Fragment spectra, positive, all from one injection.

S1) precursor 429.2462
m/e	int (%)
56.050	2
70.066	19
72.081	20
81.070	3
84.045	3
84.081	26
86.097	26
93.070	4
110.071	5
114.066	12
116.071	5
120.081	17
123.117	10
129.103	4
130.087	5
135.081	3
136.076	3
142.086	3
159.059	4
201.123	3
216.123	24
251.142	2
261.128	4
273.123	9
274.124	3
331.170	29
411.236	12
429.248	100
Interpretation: Losses from the precursor: H2O to 411.236. Low-mass fragments fit 142.086 C7H12NO2+, 136.076 C8H10NO+, 135.081 C9H11O+, 130.087 C6H12NO2+, 129.103 C6H13N2O+, 123.117 C9H15+, 120.081 C8H10N+, 116.071 C5H10NO2+, 114.066 C4H8N3O+, 110.071 C5H8N3+, 93.070 C7H9+, 86.097 C5H12N+, 84.081 C5H10N+, 84.045 C4H6NO+, 81.070 C6H9+, 72.081 C4H10N+, 70.066 C4H8N+, 56.050 C3H6N+. Possible markers: 120.081 (phenylalanine immonium), 110.071 (histidine immonium), 86.097 (leucine or isoleucine immonium). Retention time: 3.0 min.

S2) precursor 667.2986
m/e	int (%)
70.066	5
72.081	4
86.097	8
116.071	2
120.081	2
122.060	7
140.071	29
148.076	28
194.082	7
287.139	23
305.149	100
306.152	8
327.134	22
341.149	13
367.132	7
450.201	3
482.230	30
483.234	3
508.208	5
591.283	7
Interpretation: Ion C34H43N4O10+, likely [M+H]+ of C34H42N4O10; structure open. Retention time: 3.0 min.
Annotated peaks: 591.283: C32H39N4O7+; 508.208: C27H30N3O7+; 482.230: C26H32N3O6+; 341.149: C19H21N2O4+; 327.134: C18H19N2O4+; 305.149: C16H21N2O4+; 287.139: C16H19N2O3+; 194.082: C10H12NO3+; 148.076: C9H10NO+; 140.071: C7H10NO2+; 122.060: C7H8NO+; 86.097: C5H12N+; 72.081: C4H10N+; 70.066: C4H8N+
Chance of each structure for C34H42N4O10 [M+H]+: COC(=O)C1C(=O)c2c([nH]c(CC3NC(=O)C(C)=C3CCO)c2C)C1c1[nH]c(CC2NC(=O)C(C(O)CO)=C2C)c(C)c1CCC(=O)O (in silico): 7%; Cc1c(C=O)[nH]c(Cc2[nH]c3c(c2C)C(=O)C(C(=O)O)C3c2[nH]c(CC3NC(=O)C(C(O)CO)C3C)c(C)c2CCC(=O)O)c1CCO (in silico): 3%; none of these: 90%

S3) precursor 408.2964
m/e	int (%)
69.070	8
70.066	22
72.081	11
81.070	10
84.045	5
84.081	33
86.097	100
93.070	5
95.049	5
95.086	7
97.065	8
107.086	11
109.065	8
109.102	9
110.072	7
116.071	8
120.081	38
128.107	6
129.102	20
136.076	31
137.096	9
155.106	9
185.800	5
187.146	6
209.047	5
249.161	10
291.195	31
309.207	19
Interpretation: Ranked ion formulas (unconfirmed): C20H42NO7+ (score 0.54, explains 91%). Assuming C20H42NO7+: assigned ions: 309.207 C18H29O4+, 291.195 C18H27O3+, 155.106 C9H15O2+, 137.096 C9H13O+, 109.102 C8H13+, 109.065 C7H9O+, 107.086 C8H11+, 97.065 C6H9O+, 95.086 C7H11+, 95.049 C6H7O+, 93.070 C7H9+, 81.070 C6H9+, 69.070 C5H9+. Retention time: 3.1 min.

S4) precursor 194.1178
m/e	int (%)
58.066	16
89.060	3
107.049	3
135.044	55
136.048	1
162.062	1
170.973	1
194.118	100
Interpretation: Tentatively (4-carboxyphenyl)methyl-trimethylazanium, C[N+](C)(C)Cc1ccc(C(=O)O)cc1 (C11H16NO2, [M]+). Retention time: 3.1 min.
Annotated peaks: 194.118: precursor; 135.044: C8H7O2+; 107.049: C7H7O+; 58.066: C3H8N+
Chance of each structure for C11H16NO2 [M]+: (4-carboxyphenyl)methyl-trimethylazanium, C[N+](C)(C)Cc1ccc(C(=O)O)cc1: 58%; (3-carboxyphenyl)methyl-trimethylazanium, C[N+](C)(C)Cc1cccc(C(=O)O)c1: 6%; none of these: 36%

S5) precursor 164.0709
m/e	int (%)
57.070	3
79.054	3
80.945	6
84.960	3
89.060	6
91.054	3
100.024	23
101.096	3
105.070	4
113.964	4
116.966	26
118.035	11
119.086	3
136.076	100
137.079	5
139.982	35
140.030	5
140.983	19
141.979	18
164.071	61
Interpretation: The ion is C9H10NO2+. This ion alone may not settle the call. Retention time: 3.1 min.

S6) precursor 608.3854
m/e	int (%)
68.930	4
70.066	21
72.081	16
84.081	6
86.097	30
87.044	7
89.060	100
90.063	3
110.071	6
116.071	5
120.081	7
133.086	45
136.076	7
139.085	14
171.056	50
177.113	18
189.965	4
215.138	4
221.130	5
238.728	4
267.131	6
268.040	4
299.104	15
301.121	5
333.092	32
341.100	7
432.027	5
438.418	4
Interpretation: Ion formula probably C26H58NO14+. A better scan would help confirm this. Retention time: 3.1 min.
Annotated peaks: 177.113: C8H17O4+; 133.086: C6H13O3+; 89.060: C4H9O2+; 87.044: C4H7O2+

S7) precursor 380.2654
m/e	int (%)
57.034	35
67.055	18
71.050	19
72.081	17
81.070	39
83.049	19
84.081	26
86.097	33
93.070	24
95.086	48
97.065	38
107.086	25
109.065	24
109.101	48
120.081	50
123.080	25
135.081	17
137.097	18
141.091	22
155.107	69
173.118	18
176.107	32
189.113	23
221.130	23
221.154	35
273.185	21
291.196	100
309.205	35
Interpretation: Ion formula probably C18H38NO7+. Retention time: 3.1 min.
Annotated peaks: 291.196: C18H27O3+; 189.113: C9H17O4+; 176.107: C11H14NO+; 173.118: C9H17O3+; 155.107: C9H15O2+; 141.091: C8H13O2+; 137.097: C9H13O+; 135.081: C9H11O+; 123.080: C8H11O+; 109.101: C8H13+; 109.065: C7H9O+; 107.086: C8H11+; 97.065: C6H9O+; 95.086: C7H11+; 93.070: C7H9+; 83.049: C5H7O+; 81.070: C6H9+; 71.050: C4H7O+; 67.055: C5H7+; 57.034: C3H5O+

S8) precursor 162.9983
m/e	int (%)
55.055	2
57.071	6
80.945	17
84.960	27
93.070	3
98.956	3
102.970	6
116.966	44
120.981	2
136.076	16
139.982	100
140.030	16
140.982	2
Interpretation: Likely inorganic or metal-containing ion. Retention time: 3.1 min.
